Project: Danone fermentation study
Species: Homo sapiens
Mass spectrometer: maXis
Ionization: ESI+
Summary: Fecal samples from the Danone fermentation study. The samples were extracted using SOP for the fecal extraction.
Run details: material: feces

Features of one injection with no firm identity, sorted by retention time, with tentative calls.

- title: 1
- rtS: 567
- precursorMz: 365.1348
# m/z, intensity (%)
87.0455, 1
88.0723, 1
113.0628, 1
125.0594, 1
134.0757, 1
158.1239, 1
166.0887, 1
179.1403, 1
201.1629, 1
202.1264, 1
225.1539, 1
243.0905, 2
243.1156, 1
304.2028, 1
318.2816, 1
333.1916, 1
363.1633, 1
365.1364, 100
Tentative composition C20H22NaO5+. A better scan would help confirm this.

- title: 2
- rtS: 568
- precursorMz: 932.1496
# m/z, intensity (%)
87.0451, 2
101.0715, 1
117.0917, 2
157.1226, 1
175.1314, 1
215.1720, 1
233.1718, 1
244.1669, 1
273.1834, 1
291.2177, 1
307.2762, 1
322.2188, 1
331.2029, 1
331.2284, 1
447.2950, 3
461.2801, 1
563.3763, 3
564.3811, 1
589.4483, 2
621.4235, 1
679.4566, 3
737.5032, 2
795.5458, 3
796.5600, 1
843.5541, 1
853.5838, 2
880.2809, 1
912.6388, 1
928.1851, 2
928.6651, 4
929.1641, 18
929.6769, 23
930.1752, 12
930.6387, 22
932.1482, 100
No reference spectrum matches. No formula scored well. By mass alone: 157.1226 C9H17O2+, 117.0917 C6H13O2+.

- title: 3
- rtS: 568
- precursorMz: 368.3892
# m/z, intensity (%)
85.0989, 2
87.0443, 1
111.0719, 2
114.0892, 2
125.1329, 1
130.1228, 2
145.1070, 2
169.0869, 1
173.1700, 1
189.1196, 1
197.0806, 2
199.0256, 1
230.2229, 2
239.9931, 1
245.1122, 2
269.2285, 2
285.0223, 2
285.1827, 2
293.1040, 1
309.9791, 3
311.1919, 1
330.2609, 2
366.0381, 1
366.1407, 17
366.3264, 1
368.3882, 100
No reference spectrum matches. No formula scored well. By mass alone: 130.1228 C7H16NO+, 125.1329 C9H17+, 87.0443 C4H7O2+.

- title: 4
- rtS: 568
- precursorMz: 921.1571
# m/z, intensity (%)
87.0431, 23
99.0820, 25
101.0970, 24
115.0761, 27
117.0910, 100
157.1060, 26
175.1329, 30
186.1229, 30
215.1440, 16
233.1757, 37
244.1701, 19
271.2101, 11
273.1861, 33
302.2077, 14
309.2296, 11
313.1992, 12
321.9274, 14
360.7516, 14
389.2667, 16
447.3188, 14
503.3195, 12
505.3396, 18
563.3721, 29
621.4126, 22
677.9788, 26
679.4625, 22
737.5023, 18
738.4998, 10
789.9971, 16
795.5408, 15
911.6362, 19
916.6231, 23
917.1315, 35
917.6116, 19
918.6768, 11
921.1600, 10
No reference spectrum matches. No formula scored well. By mass alone: 117.0910 C6H13O2+, 115.0761 C6H11O2+, 87.0431 C4H7O2+.

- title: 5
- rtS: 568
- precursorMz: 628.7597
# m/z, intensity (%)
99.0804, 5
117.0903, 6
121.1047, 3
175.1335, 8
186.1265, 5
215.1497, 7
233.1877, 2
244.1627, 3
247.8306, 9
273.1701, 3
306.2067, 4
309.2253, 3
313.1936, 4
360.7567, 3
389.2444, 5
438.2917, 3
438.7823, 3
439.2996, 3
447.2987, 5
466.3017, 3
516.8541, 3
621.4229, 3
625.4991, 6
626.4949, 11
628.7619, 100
Reads as inorganic or metal-containing ion. A better scan would help confirm this. Confidence 0.73.

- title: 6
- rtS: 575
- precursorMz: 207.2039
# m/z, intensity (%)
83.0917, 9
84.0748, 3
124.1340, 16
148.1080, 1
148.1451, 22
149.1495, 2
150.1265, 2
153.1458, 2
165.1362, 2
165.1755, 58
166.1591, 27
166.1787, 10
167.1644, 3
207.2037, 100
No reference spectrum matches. No formula scored well.

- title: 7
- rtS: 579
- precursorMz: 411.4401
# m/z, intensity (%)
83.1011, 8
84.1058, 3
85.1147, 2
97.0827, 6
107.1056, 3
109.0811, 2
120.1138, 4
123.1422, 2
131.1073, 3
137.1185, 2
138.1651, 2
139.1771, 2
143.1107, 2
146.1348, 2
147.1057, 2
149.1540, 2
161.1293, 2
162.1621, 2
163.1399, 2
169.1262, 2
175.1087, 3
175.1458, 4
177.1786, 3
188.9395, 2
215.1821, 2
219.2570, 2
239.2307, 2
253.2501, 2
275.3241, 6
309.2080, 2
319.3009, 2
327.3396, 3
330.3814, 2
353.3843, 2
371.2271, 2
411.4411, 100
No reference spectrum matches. No formula scored well. By mass alone: 131.1073 C7H15O2+, 120.1138 C4H14N3O+.

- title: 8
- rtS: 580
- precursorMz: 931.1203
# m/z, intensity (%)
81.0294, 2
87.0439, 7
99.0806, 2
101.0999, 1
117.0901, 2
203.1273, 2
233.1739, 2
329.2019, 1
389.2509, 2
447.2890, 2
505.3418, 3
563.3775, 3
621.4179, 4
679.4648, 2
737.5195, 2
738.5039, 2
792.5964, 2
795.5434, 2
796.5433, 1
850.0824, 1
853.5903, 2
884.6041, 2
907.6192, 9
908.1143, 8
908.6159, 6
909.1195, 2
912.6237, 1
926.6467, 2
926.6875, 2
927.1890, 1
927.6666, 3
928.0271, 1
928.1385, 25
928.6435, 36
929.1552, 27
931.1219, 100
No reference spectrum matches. No formula scored well. By mass alone: 99.0806 C6H11O+, 87.0439 C4H7O2+.

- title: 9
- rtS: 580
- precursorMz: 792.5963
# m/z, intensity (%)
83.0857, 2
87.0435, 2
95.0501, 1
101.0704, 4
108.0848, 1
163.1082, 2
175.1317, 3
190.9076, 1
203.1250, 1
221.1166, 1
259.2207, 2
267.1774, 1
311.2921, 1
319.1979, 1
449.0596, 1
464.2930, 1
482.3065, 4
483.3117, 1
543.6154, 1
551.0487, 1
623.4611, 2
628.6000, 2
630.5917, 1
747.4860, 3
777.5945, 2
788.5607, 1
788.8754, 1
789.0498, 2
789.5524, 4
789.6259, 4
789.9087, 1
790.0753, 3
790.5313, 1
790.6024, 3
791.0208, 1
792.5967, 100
Tentative composition C44H83NNaO9+. This ion alone may not settle the call.

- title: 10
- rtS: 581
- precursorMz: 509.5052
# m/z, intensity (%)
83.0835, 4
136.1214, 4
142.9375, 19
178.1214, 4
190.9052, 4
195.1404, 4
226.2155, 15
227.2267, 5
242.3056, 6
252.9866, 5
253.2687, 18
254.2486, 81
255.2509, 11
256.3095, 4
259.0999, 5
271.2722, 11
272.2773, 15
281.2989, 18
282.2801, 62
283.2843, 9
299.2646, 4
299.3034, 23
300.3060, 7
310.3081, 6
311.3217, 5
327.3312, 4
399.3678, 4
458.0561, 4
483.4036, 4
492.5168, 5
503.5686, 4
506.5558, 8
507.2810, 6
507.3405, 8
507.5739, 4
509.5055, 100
[M+H]+ of C32H64N2O2; a weak lead is N-[2-(tetradecanoylamino)ethyl]hexadecanamide, CCCCCCCCCCCCCCCC(=O)NCCNC(=O)CCCCCCCCCCCCC or something close to it. A better scan would help confirm this. Confidence 0.57.
Annotated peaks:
m/z 509.5055 C32H65N2O2+ (precursor)
m/z 282.2801 C18H36NO+
m/z 254.2486 C16H32NO+
m/z 226.2155 C14H28NO+
m/z 178.1214 C11H16NO+
Structure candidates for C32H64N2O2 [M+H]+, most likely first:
N-[2-(tetradecanoylamino)ethyl]hexadecanamide, CCCCCCCCCCCCCCCC(=O)NCCNC(=O)CCCCCCCCCCCCC, p=57%
none of these, p=43%

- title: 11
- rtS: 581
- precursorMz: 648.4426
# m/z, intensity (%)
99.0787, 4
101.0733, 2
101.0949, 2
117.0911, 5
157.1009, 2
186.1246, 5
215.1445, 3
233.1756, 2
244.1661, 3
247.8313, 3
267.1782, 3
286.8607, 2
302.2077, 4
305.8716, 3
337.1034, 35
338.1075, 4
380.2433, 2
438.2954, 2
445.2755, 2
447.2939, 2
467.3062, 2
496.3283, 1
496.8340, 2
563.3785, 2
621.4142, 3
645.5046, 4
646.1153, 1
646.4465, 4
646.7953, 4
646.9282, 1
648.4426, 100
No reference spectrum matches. No formula scored well. By mass alone: 157.1009 C12H13+, 117.0911 C6H13O2+.

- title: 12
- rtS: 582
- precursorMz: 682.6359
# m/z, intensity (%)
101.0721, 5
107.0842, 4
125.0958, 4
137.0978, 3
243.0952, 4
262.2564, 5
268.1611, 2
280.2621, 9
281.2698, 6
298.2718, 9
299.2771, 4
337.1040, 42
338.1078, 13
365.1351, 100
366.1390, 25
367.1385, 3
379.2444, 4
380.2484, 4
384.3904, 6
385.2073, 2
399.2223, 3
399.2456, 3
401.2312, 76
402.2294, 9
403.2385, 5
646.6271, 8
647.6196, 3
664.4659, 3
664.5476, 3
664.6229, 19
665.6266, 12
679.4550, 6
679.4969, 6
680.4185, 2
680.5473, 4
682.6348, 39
The ion is C42H84NO5+. A better scan would help confirm this.

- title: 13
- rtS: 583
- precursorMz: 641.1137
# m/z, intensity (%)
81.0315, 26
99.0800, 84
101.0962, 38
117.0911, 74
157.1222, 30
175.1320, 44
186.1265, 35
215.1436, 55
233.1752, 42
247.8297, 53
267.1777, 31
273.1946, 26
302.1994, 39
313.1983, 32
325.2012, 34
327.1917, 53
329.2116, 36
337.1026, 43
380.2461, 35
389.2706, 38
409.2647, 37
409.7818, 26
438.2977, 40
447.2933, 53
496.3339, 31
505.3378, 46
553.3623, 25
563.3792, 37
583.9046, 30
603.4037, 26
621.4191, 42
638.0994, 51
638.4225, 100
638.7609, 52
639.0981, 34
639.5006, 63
Tentative composition C30H25O16+. A better scan would help confirm this. Some main peaks are unassigned, so the spectrum may be mixed.

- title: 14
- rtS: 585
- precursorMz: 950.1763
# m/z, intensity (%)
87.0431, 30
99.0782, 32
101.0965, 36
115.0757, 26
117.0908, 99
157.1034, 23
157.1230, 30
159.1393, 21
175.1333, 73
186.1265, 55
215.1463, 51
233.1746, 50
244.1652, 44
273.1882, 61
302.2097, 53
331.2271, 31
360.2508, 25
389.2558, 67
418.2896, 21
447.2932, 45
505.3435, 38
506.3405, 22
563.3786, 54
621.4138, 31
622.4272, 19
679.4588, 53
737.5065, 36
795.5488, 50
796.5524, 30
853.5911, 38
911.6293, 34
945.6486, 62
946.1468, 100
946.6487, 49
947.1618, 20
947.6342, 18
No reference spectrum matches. No formula scored well. By mass alone: 115.0757 C6H11O2+, 101.0965 C6H13O+, 87.0431 C4H7O2+.

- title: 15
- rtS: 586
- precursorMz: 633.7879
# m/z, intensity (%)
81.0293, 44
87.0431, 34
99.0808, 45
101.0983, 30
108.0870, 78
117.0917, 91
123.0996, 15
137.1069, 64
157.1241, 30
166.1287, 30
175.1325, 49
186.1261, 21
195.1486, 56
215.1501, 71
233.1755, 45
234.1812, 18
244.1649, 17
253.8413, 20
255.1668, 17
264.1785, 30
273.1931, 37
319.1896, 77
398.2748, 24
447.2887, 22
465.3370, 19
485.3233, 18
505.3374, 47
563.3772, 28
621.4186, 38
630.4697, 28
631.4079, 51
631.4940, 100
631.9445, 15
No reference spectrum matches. No formula scored well. By mass alone: 137.1069 C8H13N2+, 117.0917 C6H13O2+, 99.0808 C6H11O+, 87.0431 C4H7O2+.
